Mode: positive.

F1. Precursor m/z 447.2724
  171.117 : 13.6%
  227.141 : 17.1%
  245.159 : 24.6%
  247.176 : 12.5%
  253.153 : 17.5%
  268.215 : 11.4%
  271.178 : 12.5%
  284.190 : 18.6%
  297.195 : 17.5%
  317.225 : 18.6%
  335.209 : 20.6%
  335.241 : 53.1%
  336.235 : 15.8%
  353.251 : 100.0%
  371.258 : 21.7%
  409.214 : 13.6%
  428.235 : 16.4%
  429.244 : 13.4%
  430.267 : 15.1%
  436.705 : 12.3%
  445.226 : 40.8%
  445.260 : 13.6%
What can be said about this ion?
Ion formula probably C24H40NaO6+. This ion alone may not settle the call. Much of the strong signal is not assigned to this ion. Retention time: 269 s.

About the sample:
Organism or sample type: Bacteroides caccae
MS platform: maXis
Sample: material: bacterial culture; time: 72 h anaerobic incubation; strain: Bacteroides caccae CL03T12C61; extract: methanol; medium: fecal culture medium with bile salts; method: polar C18 reverse phase, positive ESI, maXis Q-ToF
Title: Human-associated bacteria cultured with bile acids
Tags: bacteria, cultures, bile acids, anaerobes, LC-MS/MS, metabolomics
